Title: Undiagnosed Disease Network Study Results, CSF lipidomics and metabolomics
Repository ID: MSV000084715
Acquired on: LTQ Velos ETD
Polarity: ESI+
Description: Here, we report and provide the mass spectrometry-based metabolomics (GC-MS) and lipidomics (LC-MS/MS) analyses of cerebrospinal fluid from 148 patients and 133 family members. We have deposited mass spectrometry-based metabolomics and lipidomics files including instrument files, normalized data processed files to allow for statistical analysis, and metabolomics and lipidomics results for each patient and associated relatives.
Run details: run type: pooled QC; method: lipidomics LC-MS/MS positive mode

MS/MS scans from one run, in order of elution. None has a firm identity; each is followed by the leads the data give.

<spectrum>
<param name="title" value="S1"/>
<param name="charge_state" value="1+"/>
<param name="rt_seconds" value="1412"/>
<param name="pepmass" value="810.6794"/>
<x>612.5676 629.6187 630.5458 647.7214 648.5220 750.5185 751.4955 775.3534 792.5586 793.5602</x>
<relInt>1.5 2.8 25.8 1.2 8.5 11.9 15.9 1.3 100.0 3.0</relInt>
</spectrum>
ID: Tentative composition C48H92NO8+. This scan alone may not settle the call. Some main peaks are unassigned, so the spectrum may be mixed.

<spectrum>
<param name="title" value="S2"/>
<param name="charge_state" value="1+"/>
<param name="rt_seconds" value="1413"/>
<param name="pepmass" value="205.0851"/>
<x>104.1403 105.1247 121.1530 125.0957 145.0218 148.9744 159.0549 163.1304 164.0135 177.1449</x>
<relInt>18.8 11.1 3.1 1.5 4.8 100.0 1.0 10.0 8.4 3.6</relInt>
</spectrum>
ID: The ion is C12H13O3+. This scan alone may not settle the call. Some main peaks are unassigned, so the spectrum may be mixed.

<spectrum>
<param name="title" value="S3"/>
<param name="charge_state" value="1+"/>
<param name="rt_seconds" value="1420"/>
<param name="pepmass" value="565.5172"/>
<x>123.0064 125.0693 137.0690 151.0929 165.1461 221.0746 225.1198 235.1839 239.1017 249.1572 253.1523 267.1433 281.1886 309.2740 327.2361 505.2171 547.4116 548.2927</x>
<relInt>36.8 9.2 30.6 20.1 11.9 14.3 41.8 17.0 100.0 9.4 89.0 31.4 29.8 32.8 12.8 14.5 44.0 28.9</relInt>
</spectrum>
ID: The ion is C36H69O4+. This scan alone may not settle the call.

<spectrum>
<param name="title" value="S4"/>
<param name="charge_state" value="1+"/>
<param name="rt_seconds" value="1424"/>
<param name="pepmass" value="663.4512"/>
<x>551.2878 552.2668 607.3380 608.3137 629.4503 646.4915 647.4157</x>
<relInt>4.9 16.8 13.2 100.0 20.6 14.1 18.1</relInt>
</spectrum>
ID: The ion is C42H64O4P+. This scan alone may not settle the call. Some main peaks are unassigned, so the spectrum may be mixed.

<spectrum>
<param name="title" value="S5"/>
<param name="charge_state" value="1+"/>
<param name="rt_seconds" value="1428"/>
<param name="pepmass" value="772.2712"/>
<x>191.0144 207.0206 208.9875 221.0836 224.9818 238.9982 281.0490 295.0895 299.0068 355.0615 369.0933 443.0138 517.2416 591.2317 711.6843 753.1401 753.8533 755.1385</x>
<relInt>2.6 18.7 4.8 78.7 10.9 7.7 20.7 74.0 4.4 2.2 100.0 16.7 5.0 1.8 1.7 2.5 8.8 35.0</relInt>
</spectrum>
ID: Likely siloxane background ion. This scan alone may not settle the call.

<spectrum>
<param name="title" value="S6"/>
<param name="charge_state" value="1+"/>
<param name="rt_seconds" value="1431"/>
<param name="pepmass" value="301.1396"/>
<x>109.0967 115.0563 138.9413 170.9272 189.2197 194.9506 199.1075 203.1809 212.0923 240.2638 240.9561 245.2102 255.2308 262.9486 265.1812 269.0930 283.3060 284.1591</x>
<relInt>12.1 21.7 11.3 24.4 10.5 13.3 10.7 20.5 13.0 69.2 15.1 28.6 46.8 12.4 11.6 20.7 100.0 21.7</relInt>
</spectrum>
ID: Tentative composition C16H22NaO4+. This scan alone may not settle the call.

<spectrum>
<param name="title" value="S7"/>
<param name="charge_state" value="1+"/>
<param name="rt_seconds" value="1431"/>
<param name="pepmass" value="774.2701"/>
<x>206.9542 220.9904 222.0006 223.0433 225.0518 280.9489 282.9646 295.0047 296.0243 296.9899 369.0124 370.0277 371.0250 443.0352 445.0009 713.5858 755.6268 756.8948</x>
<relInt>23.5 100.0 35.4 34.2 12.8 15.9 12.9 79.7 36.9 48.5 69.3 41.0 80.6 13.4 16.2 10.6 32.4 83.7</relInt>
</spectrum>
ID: Likely siloxane background ion. This scan alone may not settle the call.

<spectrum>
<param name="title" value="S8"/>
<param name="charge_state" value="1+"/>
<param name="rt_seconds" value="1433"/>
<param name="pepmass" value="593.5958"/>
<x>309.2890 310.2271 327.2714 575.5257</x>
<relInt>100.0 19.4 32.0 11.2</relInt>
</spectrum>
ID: Likely CCCCCCCCCCCCCCCCCC(=O)NCCNC(=O)CCCCCCCCCCCCCCCCC or a close isomer (C38H76N2O2, [M+H]+). Class: Fatty Acyls. This scan alone may not settle the call.
Peak formulas, by exact mass: m/z 309.2890 C19H37N2O+
Ranked candidates for C38H76N2O2 [M+H]+: CCCCCCCCCCCCCCCCCC(=O)NCCNC(=O)CCCCCCCCCCCCCCCCC 71%; something else 29%

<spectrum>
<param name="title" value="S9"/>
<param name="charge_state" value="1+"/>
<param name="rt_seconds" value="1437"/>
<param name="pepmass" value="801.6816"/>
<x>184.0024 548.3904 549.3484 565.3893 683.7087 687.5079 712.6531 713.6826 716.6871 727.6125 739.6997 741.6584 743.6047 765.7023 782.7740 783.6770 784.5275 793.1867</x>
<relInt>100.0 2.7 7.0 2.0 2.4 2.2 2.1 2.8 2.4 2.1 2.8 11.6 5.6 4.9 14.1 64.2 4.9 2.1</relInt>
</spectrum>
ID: Tentative composition C46H94N2O6P+.

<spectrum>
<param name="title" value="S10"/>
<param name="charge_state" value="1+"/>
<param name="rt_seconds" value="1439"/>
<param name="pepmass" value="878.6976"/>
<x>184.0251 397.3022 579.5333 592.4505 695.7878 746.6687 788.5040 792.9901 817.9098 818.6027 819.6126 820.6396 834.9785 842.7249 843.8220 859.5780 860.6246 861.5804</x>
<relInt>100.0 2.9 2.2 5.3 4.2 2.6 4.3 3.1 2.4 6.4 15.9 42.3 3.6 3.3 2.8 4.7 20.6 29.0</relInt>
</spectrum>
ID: Tentative composition C52H97NO7P+. This scan alone may not settle the call.

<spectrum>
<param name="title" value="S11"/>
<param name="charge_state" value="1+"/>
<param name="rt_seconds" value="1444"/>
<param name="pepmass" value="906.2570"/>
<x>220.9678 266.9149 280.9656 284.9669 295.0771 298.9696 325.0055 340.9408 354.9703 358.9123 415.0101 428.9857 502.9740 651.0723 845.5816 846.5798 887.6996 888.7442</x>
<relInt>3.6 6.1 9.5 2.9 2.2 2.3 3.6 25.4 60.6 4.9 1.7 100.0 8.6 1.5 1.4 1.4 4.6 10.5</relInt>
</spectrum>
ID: Likely siloxane background ion. This scan alone may not settle the call.

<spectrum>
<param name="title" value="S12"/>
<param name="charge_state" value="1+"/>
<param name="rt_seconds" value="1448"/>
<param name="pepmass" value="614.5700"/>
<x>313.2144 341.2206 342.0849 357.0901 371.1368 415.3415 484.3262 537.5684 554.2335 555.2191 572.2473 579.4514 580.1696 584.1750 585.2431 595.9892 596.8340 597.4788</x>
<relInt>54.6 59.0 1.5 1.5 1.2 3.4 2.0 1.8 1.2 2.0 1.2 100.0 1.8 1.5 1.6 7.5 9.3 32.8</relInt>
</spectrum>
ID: Tentative composition C37H76NO5+. This scan alone may not settle the call.

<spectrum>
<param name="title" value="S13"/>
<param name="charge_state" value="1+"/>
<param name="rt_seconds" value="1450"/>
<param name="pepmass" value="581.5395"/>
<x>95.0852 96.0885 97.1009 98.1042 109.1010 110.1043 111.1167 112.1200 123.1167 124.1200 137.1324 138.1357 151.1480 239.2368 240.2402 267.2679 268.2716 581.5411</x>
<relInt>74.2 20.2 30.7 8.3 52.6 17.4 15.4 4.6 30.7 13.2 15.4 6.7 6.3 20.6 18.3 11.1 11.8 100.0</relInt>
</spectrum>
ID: Small ions: 151.1480 C11H19+, 137.1324 C10H17+, 123.1167 C9H15+, 111.1167 C8H15+, 109.1010 C8H13+, 97.1009 C7H13+, 95.0852 C7H11+. No confident formula. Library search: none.

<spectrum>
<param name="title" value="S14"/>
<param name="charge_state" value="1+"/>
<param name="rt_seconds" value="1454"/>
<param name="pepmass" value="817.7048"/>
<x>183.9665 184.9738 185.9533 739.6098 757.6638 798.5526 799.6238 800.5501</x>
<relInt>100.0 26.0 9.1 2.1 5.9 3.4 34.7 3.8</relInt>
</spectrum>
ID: Tentative composition C47H96N2O6P+. The selected precursor is its M+2 isotope peak.

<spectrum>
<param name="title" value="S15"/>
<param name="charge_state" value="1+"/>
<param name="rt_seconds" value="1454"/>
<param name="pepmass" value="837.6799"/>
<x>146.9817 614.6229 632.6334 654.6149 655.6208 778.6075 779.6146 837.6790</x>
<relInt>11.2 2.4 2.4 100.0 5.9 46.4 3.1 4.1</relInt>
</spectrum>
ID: Likely the lipid SM 42:1;O2 (C47H95N2O6P, [M+Na]+).
Peak formulas, by exact mass: m/z 146.9817 C2H5NaO4P+; m/z 778.6075 C44H86NNaO6P+; m/z 837.6790 C47H95N2NaO6P+ (precursor)

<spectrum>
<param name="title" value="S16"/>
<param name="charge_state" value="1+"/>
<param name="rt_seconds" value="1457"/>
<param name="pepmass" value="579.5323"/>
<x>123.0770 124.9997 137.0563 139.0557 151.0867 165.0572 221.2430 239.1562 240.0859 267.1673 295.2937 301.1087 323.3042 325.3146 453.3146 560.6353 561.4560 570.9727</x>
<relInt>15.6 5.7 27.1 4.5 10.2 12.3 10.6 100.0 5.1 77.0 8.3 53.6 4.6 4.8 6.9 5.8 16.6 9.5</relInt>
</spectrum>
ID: The ion is C37H71O4+. This scan alone may not settle the call.

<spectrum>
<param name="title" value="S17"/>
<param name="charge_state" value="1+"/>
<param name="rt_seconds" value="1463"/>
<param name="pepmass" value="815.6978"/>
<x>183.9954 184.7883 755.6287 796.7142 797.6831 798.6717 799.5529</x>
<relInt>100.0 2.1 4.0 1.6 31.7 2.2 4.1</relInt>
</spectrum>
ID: Tentative composition C47H96N2O6P+. This scan alone may not settle the call.

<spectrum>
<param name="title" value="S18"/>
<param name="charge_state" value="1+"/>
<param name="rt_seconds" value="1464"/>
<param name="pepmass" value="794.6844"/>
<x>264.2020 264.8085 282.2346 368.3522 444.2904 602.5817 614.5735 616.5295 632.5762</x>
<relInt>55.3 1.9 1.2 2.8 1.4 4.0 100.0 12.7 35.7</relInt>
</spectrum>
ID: The ion is C48H92NO7+. This scan alone may not settle the call.

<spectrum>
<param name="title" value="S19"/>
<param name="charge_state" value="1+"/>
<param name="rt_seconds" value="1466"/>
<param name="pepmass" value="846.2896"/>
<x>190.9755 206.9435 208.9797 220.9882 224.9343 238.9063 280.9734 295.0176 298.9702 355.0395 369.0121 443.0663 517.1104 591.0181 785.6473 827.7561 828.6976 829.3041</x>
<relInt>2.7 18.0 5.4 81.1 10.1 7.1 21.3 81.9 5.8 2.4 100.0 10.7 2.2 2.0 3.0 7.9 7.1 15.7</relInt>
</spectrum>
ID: Likely siloxane background ion. This scan alone may not settle the call.

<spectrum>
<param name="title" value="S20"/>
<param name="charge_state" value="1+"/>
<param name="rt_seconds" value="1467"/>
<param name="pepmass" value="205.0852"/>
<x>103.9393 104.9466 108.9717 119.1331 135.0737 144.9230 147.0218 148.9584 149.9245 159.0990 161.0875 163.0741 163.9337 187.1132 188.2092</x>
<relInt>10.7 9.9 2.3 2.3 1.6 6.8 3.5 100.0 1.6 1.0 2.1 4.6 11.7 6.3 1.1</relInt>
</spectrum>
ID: Tentative composition C12H13O3+. This scan alone may not settle the call. Some main peaks are unassigned, so the spectrum may be mixed.

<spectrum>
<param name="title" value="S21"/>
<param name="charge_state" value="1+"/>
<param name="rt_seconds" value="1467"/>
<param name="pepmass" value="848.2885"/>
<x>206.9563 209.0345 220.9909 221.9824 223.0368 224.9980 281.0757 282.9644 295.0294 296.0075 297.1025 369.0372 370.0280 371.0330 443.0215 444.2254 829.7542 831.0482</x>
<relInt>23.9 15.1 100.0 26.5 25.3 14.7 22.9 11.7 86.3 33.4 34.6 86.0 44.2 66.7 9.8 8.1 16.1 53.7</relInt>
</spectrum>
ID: Likely siloxane background ion. This scan alone may not settle the call.

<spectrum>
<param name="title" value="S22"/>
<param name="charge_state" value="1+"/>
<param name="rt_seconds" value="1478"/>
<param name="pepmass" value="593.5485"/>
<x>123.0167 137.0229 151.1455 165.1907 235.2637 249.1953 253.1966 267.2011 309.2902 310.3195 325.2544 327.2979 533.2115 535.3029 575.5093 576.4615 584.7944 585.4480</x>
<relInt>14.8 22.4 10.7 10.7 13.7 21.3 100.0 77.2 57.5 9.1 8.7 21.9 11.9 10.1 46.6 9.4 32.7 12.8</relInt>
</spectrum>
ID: Tentative composition C38H73O4+. This scan alone may not settle the call.

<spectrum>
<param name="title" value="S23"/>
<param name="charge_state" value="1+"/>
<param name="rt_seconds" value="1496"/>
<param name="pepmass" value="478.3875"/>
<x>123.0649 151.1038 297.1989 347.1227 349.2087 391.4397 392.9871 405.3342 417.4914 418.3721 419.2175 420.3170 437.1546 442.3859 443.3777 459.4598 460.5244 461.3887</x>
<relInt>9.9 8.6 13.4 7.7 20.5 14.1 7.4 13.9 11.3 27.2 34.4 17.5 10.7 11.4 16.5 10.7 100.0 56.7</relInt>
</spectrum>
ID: Tentative composition C29H52NO4+. This scan alone may not settle the call. Some main peaks are unassigned, so the spectrum may be mixed.

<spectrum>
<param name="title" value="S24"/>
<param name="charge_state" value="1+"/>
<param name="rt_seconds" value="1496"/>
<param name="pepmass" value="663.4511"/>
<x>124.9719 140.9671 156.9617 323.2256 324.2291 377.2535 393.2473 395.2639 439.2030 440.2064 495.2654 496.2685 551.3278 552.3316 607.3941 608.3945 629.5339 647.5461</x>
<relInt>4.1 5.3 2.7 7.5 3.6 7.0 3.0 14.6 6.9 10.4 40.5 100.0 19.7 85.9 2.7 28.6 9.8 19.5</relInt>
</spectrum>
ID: Tentatively Tris(2,4-di-tert-butylphenyl)phosphate, CC(C)(C)c1ccc(OP(=O)(Oc2ccc(C(C)(C)C)cc2C(C)(C)C)Oc2ccc(C(C)(C)C)cc2C(C)(C)C)c(C(C)(C)C)c1 (C42H63O4P, [M+H]+).

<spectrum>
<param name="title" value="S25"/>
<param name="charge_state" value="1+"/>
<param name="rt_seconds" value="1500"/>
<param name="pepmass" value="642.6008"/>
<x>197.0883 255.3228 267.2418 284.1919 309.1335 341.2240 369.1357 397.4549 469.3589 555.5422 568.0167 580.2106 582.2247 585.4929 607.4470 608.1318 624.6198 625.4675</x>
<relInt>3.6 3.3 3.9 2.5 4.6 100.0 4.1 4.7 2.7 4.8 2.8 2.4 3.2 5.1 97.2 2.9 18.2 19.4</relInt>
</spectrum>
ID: The ion is C39H80NO5+. This scan alone may not settle the call.
